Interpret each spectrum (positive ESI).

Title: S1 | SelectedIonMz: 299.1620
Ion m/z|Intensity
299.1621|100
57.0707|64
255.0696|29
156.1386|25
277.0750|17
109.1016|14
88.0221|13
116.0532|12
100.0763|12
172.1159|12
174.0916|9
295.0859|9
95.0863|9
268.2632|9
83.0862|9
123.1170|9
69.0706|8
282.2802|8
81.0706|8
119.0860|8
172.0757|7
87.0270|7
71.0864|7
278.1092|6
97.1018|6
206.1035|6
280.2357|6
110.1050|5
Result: Ion formula probably C17H24NaO3+. Observed at 28.3 min.

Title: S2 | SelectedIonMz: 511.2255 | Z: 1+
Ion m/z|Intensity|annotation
119.0860|100|C9H11+
215.0472|26|C9H12O4P+
393.1469|26|C20H26O6P+
83.0499|20|C5H7O+
91.0549|10|C7H7+
175.0159|8|C6H8O4P+
101.0603|8|C5H9O2+
433.1783|8|C23H30O6P+ (loss of C6H6)
275.0683|7|C11H16O6P+
333.1253|7|C18H22O4P+
71.0499|6|C4H7O+
315.0996|6|C14H20O6P+
120.0893|5|
174.0913|4|
293.0939|4|
394.1499|4|
Result: Ion formula probably C29H36O6P+. Confidence 0.78. Observed at 28.3 min.
Ranked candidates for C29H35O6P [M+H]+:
0.10 CC(C)(c1ccccc1)c1ccc(OP2(=O)OCC(CO)(CO)CO2)c(C(C)(C)c2ccccc2)c1 (in silico)
0.90 other

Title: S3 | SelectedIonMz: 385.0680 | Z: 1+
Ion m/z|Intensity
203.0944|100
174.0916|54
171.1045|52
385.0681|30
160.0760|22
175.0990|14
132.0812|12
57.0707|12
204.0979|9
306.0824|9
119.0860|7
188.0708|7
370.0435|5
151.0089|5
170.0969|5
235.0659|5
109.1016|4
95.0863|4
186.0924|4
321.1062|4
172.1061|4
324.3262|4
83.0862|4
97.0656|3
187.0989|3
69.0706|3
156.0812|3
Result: By mass alone: 132.0812 C9H10N+, 119.0860 C9H11+, 57.0707 C4H9+. No formula scored well. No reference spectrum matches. Observed at 28.3 min.

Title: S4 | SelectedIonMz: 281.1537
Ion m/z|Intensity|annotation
263.1435|100|C19H19O+ (loss of H2O)
281.1540|42|C19H21O2+ (precursor)
265.0964|19|
172.0760|18|
173.0795|18|
264.1469|15|
57.0701|15|C4H9+
266.0889|15|
109.1017|9|C8H13+
123.1172|8|C9H15+
95.0862|7|C7H11+
157.0890|6|
69.0706|5|C5H9+
158.0924|5|
81.0706|5|C6H9+
83.0862|5|C6H11+
121.1016|5|C9H13+
171.1044|4|
119.0860|4|C9H11+
172.1072|4|
135.1170|4|
226.0988|4|
171.0142|3|
149.1330|3|
173.0111|3|
Result: Ion formula probably C19H21O2+. Confidence 0.79. Observed at 28.3 min.

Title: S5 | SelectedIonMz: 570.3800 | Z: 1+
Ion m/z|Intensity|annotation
221.1175|100|C13H17O3+
277.1801|25|C17H25O3+
156.1386|15|C9H18NO+
57.0707|12|C4H9+
165.0549|9|C9H9O3+
222.1208|7|
172.1156|6|
193.1225|3|
Result: Ion formula probably C34H52NO6+. Another ion of the same compound would help confirm this. Confidence 0.60. Observed at 28.3 min.

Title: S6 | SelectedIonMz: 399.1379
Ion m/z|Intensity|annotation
311.2949|100|
174.0917|47|
296.2952|39|
399.1379|25|C21H23N2O4S+ (precursor)
172.0760|24|C11H10NO+
120.0812|22|C8H10N+
170.0967|19|
234.0587|17|C12H12NO2S+
119.0859|16|C9H11+
57.0707|13|C4H9+
202.0866|12|C12H12NO2+
252.0691|10|
171.1042|8|
186.0917|7|C12H12NO+
146.0967|7|C10H12N+
109.1017|5|C8H13+
297.2985|5|
384.1140|5|
157.0890|5|
83.0863|5|C6H11+
175.0953|4|
88.0223|4|C3H6NS+
71.0863|4|C5H11+
160.0759|4|C10H10NO+
199.0734|4|
123.0559|4|
72.0451|4|
95.0862|4|
Result: Composition C21H23N2O4S+; not identified further. Confidence 0.99. Observed at 28.3 min.

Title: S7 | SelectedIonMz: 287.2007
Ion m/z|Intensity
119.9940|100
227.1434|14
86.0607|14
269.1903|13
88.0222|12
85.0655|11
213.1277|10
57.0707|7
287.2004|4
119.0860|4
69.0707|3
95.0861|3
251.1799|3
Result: Composition C19H27O2+; not identified further. Much of the strong signal is not assigned to this ion. Observed at 28.3 min.

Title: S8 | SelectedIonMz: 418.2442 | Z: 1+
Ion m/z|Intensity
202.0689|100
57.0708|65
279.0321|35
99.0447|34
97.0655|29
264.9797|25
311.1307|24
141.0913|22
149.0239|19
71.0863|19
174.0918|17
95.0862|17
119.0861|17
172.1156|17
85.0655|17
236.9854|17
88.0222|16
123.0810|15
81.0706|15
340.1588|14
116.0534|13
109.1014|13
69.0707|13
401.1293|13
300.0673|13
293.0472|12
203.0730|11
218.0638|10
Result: By mass alone: 123.0810 C8H11O+, 119.0861 C9H11+, 109.1014 C8H13+, 99.0447 C5H7O2+, 97.0655 C6H9O+, 95.0862 C7H11+, 85.0655 C5H9O+, 81.0706 C6H9+, 71.0863 C5H11+, 69.0707 C5H9+, 57.0708 C4H9+. No formula scored well. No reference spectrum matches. Observed at 28.3 min.

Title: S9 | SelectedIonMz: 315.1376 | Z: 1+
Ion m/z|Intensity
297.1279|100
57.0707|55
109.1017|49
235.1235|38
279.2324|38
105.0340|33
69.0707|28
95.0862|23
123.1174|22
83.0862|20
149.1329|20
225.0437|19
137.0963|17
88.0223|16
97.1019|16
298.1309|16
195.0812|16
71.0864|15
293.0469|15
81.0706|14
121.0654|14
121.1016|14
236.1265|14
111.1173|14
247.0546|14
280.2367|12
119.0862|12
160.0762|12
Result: Precursor loses H2O to 297.1279. By mass alone: 149.1329 C11H17+, 123.1174 C9H15+, 121.1016 C9H13+, 121.0654 C8H9O+, 119.0862 C9H11+, 111.1173 C8H15+, 109.1017 C8H13+, 97.1019 C7H13+, 95.0862 C7H11+, 83.0862 C6H11+, 81.0706 C6H9+, 71.0864 C5H11+, 69.0707 C5H9+, 57.0707 C4H9+. Formula candidates: C14H23N2O4S+ 0.40. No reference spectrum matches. Observed at 28.3 min.

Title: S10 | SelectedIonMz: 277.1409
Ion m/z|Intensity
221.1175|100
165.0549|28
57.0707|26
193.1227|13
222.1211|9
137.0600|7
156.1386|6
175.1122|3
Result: By mass alone: 57.0707 C4H9+. No formula scored well. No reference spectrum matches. Observed at 28.3 min.

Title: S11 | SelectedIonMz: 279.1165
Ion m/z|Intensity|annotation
279.1165|100|C14H19N2O2S+ (precursor)
222.1210|39|
264.0930|28|C13H16N2O2S+•
157.0889|21|C11H11N+•
172.0760|20|C11H10NO+
57.0707|14|C4H9+
221.1174|12|
166.0585|8|
165.0547|7|
171.1044|7|
170.0967|7|
223.1237|6|
271.0983|6|
58.0740|4|
194.1263|4|
149.0235|4|
225.0976|3|
174.0918|3|
265.0968|3|
234.0589|3|C12H12NO2S+ (loss of C2H7N)
173.0794|3|
171.0136|3|
158.0929|2|
138.0633|2|
137.0598|2|C8H9O2+
156.1384|2|
153.0038|2|
193.1225|2|C12H17O2+ (loss of C2H2N2S)
Result: C14H19N2O2S+; most likely C14H18N2O2S as [M+H]+. No structure assigned. Confidence 0.99. Observed at 28.3 min.

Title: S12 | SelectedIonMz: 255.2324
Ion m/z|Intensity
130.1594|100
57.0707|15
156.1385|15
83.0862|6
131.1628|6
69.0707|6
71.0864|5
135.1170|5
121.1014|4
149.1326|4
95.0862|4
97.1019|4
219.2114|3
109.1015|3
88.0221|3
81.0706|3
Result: Composition C16H31O2+; not identified further. This scan alone may not settle the call. Much of the strong signal is not assigned to this ion. Observed at 28.3 min.

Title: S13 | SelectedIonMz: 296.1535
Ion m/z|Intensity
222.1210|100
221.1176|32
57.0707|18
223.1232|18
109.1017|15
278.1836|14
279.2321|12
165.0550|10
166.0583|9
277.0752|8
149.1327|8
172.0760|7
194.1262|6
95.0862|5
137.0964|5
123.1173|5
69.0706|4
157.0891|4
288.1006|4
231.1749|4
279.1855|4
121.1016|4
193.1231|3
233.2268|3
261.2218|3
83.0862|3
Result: By mass alone: 149.1327 C11H17+, 109.1017 C8H13+, 95.0862 C7H11+, 57.0707 C4H9+. No formula scored well. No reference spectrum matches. Observed at 28.3 min.

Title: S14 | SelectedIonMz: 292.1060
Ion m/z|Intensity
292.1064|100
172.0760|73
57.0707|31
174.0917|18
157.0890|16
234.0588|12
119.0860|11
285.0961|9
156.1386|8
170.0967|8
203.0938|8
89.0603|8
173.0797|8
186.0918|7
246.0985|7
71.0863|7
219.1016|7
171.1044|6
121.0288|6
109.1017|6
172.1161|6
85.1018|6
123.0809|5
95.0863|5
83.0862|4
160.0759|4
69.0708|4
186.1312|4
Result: By mass alone: 123.0809 C8H11O+, 119.0860 C9H11+, 109.1017 C8H13+, 95.0863 C7H11+, 89.0603 C4H9O2+, 85.1018 C6H13+, 83.0862 C6H11+, 71.0863 C5H11+, 69.0708 C5H9+, 57.0707 C4H9+. No formula scored well. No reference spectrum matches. Observed at 28.3 min.

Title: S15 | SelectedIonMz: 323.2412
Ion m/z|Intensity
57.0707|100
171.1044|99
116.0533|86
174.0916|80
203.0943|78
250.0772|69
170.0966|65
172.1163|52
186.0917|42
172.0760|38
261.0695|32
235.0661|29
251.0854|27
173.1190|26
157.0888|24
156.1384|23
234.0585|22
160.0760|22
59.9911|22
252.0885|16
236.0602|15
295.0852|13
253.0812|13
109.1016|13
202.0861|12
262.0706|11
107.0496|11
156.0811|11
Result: Ion formula probably C19H32NO3+. The selected precursor is its M+1 isotope peak. Observed at 28.3 min.

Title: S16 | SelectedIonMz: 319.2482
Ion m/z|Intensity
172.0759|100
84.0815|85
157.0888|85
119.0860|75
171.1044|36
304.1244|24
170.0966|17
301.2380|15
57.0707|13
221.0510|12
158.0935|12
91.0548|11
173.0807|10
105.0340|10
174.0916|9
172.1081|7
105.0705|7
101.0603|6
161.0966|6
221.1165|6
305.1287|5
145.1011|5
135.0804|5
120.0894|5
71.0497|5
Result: Precursor loses H2O to 301.2380. By mass alone: 119.0860 C9H11+, 105.0705 C8H9+, 101.0603 C5H9O2+, 91.0548 C7H7+, 84.0815 C5H10N+, 57.0707 C4H9+. Often a marker: 84.0815 (lysine or pipecolate immonium); isomers are possible. No formula scored well. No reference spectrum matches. Observed at 28.3 min.

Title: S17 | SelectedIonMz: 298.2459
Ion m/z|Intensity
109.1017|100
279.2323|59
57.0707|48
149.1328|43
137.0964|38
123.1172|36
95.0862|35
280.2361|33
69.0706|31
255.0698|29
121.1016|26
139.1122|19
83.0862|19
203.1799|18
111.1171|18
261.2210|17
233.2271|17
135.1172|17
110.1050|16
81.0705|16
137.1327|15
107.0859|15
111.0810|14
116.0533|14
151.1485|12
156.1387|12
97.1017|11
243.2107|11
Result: Ion formula probably C18H33O3+. The selected precursor is its M+1 isotope peak. Confidence 0.80. Observed at 28.3 min.

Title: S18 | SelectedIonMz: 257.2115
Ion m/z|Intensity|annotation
131.1629|100|
130.1595|85|
57.0708|67|C4H9+
95.0862|52|C7H11+
109.1017|50|C8H13+
69.0707|50|C5H9+
113.0965|47|C7H13O+
85.1019|44|C6H13+
81.0706|39|C6H9+
97.1019|34|C7H13+
83.0862|33|C6H11+
123.1172|32|C9H15+
111.1174|27|C8H15+
71.0863|27|C5H11+
119.0857|19|C9H11+
203.1799|18|C15H23+ (loss of 3 H2O)
121.1017|16|C9H13+
157.1423|15|
137.1327|14|C10H17+
99.0811|13|C6H11O+
156.1385|13|
137.0966|13|C9H13O+
107.0860|12|C8H11+
67.0550|12|C5H7+
55.0551|11|C4H7+
58.0659|11|
135.1173|10|C10H15+
58.0741|10|
Result: C15H29O3+; most likely C15H28O3 as [M+H]+. No structure assigned. Confidence 0.83. Observed at 28.3 min.

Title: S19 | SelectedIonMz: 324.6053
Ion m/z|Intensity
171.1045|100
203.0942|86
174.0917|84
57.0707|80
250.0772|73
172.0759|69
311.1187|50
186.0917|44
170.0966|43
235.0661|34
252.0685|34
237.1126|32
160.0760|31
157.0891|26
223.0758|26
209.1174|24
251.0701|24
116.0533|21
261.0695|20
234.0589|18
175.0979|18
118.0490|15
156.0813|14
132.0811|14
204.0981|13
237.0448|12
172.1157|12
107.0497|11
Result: By mass alone: 107.0497 C7H7O+, 57.0707 C4H9+. No formula scored well. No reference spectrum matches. Observed at 28.3 min.

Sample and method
Source given for the study: environmental samples
Material: fracking fluid
Method: amino acid targeted analysis
Dataset: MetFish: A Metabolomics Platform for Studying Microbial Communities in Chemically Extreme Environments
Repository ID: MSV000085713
